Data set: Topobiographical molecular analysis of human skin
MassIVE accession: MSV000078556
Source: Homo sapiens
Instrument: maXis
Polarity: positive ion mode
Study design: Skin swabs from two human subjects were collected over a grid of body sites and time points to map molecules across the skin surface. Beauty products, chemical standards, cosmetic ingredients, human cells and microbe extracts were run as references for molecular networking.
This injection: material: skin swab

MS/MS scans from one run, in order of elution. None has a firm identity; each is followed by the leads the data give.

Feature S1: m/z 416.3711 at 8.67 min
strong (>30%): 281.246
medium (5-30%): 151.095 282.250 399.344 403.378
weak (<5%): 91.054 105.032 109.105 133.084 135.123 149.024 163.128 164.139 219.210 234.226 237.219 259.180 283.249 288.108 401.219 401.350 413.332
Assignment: Likely formula C24H46O4 ([M+NH4]+, ion C24H50NO4+). Some main peaks are unassigned, so the spectrum may be mixed.

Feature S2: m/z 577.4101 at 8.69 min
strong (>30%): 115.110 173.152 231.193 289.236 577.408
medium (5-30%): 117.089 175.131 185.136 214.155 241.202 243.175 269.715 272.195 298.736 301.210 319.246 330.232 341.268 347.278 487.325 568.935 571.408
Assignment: Likely formula C32H58O7 ([M+Na]+, ion C32H58NaO7+). This ion alone may not settle the call. Estimated probability 0.82.
Assigned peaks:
577.408 C32H58NaO7+ (precursor)
347.278 C19H39O5+
319.246 C17H35O5+
301.210 C18H30NaO2+
289.236 C16H33O4+
243.175 C17H23O+
231.193 C13H27O3+
175.131 C9H19O3+
173.152 C10H21O2+
117.089 C6H13O2+
115.110 C7H15O+

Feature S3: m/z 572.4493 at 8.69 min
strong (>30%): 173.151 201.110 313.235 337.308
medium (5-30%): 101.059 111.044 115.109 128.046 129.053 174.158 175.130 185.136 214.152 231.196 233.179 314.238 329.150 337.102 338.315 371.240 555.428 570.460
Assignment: Likely formula C32H58O7 ([M+NH4]+, ion C32H62NO7+). This scan alone may not settle the call. Estimated probability 0.88.
Assigned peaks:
555.428 C32H59O7+ (NH3 lost)
371.240 C20H35O6+
337.308 C22H41O2+
313.235 C18H33O4+
231.196 C13H27O3+
201.110 C10H17O4+
175.130 C9H19O3+
173.151 C10H21O2+
129.053 C6H9O3+
111.044 C6H7O2+
101.059 C5H9O2+
